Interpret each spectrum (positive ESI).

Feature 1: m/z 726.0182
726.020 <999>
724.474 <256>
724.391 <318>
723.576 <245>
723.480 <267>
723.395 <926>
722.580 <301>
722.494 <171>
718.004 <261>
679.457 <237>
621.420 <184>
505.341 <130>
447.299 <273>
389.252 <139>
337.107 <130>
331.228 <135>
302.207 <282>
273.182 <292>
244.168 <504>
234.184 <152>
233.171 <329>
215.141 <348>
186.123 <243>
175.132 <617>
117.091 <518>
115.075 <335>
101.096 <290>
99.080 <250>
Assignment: Low-mass fragments fit 115.075 C6H11O2+, 101.096 C6H13O+, 99.080 C6H11O+. No confident formula. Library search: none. Elutes at 8.2 min.

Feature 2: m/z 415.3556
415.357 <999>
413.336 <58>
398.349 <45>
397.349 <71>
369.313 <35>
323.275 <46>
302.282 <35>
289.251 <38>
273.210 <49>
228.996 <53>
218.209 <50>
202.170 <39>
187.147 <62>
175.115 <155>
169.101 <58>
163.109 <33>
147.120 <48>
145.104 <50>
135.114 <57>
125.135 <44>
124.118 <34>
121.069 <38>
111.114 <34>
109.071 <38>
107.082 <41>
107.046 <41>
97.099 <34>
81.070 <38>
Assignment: Tentative composition C28H47O2+. This scan alone may not settle the call. Elutes at 8.3 min.

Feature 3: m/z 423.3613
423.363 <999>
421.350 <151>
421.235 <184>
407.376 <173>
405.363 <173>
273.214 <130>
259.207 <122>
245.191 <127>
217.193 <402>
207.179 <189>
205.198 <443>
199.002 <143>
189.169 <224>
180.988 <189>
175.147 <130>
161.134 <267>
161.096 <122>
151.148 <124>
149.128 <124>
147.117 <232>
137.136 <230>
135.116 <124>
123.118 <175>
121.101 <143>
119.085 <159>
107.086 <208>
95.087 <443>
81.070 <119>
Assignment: Low-mass fragments fit 151.148 C11H19+, 147.117 C11H15+, 135.116 C10H15+, 121.101 C9H13+, 119.085 C9H11+, 81.070 C6H9+. No confident formula. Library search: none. Elutes at 8.3 min.

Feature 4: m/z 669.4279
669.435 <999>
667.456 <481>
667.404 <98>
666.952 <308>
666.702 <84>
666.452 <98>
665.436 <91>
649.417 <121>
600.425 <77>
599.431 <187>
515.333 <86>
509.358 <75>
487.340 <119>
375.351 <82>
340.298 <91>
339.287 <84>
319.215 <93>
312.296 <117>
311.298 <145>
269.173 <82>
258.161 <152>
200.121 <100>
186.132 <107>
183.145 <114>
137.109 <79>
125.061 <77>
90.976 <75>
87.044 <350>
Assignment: Neutral losses: HF to 649.417. Low-mass fragments fit 87.044 C4H7O2+. No confident formula. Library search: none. Elutes at 8.3 min.

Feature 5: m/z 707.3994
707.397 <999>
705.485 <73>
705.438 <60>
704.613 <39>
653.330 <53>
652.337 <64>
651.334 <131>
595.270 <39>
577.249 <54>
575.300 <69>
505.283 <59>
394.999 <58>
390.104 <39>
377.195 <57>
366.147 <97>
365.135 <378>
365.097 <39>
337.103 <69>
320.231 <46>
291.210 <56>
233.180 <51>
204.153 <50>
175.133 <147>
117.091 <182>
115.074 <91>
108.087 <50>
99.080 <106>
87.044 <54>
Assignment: Neutral losses: C4H8 to 651.334. Low-mass fragments fit 117.091 C6H13O2+, 99.080 C6H11O+, 87.044 C4H7O2+. No confident formula. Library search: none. Elutes at 8.3 min.

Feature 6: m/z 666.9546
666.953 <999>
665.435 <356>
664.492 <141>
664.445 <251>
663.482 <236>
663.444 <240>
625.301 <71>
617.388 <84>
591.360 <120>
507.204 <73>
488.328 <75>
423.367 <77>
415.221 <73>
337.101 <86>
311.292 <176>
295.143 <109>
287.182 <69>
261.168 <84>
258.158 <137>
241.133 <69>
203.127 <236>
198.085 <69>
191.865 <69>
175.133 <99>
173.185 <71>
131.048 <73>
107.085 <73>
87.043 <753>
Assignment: Low-mass fragments fit 107.085 C8H11+, 87.043 C4H7O2+. No confident formula. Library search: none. Elutes at 8.3 min.

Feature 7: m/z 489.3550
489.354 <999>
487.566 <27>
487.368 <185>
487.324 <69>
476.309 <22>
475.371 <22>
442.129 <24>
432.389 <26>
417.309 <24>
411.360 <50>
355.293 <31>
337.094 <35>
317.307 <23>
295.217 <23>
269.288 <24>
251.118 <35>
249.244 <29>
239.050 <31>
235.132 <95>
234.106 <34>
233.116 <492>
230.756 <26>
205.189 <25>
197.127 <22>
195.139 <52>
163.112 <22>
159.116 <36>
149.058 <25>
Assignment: Tentative composition C30H49O5+. This scan alone may not settle the call. Elutes at 8.3 min.
Peak formulas, by exact mass: 489.354 = C30H49O5+ precursor; 411.360 = C29H47O+ (CH2O4 lost); 235.132 = C14H19O3+; 233.116 = C14H17O3+; 159.116 = C12H15+; 149.058 = C9H9O2+

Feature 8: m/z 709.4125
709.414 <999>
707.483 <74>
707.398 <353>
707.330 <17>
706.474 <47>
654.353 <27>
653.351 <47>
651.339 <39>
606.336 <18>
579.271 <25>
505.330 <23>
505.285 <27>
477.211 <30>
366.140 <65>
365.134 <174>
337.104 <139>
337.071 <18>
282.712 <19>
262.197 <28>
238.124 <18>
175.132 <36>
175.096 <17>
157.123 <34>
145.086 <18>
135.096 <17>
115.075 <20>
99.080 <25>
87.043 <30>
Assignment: Low-mass fragments fit 145.086 C7H13O3+, 115.075 C6H11O2+. No confident formula. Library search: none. Elutes at 8.3 min.

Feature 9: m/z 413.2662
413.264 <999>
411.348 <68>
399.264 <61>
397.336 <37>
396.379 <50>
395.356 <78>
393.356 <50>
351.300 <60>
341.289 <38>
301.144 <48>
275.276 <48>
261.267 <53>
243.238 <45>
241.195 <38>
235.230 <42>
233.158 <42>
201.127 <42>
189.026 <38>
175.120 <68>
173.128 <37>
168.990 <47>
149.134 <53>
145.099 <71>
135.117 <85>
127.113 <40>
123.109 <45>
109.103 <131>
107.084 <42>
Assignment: Tentative composition C24H38NaO4+. Elutes at 8.3 min.

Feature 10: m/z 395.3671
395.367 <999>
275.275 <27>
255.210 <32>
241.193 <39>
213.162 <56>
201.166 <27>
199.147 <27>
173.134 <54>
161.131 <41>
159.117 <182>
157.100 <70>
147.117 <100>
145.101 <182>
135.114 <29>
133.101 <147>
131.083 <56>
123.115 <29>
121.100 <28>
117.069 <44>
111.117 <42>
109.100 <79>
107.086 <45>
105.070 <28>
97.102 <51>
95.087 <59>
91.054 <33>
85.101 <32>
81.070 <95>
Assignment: Tentative composition C29H47+. Class: Steroids and steroid derivatives. Elutes at 8.3 min.
Possible structures (probability): Ikshusterol, CCC(CCC(C)C1CCC2C3C(O)C=C4CC(O)CCC4(C)C3CCC12C)C(C)C as [M+H-2H2O]+ (19%); Stigmast-4-ene-3,6-diol, CCC(CCC(C)C1CCC2C3CC(O)C4=CC(O)CCC4(C)C3CCC12C)C(C)C as [M+H-2H2O]+ (4%); CCC(CCC(C)C1CCC2C3C=CC4=CC=CCC4(C)C3CCC12C)C(C)C as [M+H]+ (4%); something else (73%)
Peak formulas, by exact mass: 395.367 = C29H47+ precursor; 255.210 = C19H27+ (C10H20 lost); 241.193 = C18H25+ (C11H22 lost); 213.162 = C16H21+ (C13H26 lost); 199.147 = C15H19+ (C14H28 lost); 161.131 = C12H17+; 159.117 = C12H15+; 157.100 = C12H13+; 147.117 = C11H15+; 145.101 = C11H13+; 133.101 = C10H13+; 121.100 = C9H13+; 117.069 = C9H9+; 111.117 = C8H15+; 109.100 = C8H13+; 107.086 = C8H11+; 105.070 = C8H9+; 91.054 = C7H7+; 85.101 = C6H13+; 81.070 = C6H9+

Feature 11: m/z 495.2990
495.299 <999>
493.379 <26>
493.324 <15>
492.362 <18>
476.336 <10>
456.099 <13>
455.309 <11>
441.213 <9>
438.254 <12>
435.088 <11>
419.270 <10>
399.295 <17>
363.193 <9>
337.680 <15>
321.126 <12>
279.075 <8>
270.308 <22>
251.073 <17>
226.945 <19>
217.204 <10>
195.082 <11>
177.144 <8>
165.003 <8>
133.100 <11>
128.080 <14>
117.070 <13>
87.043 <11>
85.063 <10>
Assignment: Composition C29H45NaO3P+; not identified further. Another ion of the same compound would help confirm this. Elutes at 8.3 min.

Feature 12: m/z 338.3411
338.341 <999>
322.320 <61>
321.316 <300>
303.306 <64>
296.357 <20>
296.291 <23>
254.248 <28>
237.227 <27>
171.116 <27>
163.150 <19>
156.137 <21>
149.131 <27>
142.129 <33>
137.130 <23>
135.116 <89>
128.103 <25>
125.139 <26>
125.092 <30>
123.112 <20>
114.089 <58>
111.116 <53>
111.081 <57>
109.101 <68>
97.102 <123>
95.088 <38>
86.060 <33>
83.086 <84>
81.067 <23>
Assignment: Probably FA 22:1 amide, C22H43NO, as [M+H]+. Elutes at 8.4 min.
Peak formulas, by exact mass: 338.341 = C22H44NO+ precursor; 321.316 = C22H41O+ (NH3 lost); 254.248 = C16H32NO+ (C6H12 lost); 156.137 = C9H18NO+ (C13H26 lost); 149.131 = C11H17+ (C11H27NO lost); 135.116 = C10H15+; 111.116 = C8H15+; 111.081 = C7H11O+; 109.101 = C8H13+; 86.060 = C4H8NO+; 83.086 = C6H11+

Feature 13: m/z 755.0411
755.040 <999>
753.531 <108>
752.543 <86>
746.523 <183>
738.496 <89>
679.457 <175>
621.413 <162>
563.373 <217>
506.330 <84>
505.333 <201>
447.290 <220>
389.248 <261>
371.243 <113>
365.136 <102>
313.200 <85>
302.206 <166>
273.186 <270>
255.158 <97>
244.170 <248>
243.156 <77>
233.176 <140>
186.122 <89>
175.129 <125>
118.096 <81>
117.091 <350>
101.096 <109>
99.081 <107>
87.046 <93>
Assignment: Low-mass fragments fit 117.091 C6H13O2+, 101.096 C6H13O+, 99.081 C6H11O+. No confident formula. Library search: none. Elutes at 8.4 min.

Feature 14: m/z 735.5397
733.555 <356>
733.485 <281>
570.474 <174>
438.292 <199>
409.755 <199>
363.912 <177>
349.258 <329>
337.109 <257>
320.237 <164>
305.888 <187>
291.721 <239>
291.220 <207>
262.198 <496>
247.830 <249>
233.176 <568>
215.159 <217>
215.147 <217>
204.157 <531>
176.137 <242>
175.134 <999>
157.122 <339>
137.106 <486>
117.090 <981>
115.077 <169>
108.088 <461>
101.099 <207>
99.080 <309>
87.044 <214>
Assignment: Low-mass fragments fit 157.122 C9H17O2+, 99.080 C6H11O+, 87.044 C4H7O2+. No confident formula. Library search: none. Elutes at 8.4 min.

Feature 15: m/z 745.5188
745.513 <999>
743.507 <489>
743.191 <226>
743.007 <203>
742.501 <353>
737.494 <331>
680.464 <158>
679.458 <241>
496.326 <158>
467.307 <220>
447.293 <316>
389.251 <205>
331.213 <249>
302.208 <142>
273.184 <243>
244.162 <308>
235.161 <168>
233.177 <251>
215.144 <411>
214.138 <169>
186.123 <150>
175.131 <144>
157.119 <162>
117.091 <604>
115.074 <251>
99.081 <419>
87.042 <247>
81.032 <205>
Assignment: Low-mass fragments fit 117.091 C6H13O2+, 99.081 C6H11O+. No confident formula. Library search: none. Elutes at 8.5 min.

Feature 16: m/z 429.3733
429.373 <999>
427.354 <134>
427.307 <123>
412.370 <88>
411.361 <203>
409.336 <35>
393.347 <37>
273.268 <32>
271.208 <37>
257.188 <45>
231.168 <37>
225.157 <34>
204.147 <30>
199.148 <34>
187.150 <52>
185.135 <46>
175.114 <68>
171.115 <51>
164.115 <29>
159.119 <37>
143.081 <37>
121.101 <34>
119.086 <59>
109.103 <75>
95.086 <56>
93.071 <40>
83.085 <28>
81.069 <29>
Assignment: Composition C29H49O2+; not identified further. Elutes at 8.5 min.

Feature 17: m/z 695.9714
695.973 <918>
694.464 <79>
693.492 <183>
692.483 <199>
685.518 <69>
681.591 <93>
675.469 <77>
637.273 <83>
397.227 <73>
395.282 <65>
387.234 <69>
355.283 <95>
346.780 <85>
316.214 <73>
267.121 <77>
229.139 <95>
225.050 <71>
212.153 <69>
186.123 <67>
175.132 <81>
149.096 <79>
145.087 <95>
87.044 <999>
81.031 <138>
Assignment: Low-mass fragments fit 149.096 C10H13O+, 87.044 C4H7O2+. No confident formula. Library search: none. Elutes at 8.5 min.

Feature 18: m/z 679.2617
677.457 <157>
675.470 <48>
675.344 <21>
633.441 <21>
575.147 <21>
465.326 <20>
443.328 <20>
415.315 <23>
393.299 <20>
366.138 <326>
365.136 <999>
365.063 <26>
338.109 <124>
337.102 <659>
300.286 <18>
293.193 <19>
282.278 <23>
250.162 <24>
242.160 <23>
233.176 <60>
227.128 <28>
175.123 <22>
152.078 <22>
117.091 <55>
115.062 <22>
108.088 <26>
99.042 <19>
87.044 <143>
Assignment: Low-mass fragments fit 117.091 C6H13O2+, 87.044 C4H7O2+. No confident formula. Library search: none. Elutes at 8.5 min.

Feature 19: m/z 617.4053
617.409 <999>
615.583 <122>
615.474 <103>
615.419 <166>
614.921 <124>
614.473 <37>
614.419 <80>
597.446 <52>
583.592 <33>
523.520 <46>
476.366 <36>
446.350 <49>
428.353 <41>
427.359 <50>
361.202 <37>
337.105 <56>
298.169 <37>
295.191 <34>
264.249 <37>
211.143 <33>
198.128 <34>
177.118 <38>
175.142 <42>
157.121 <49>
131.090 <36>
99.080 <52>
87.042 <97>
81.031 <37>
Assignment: Low-mass fragments fit 99.080 C6H11O+. No confident formula. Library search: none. Elutes at 8.5 min.

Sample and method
Source: Homo sapiens
MS platform: maXis
Run details: material: feces
Dataset: Danone fermentation study
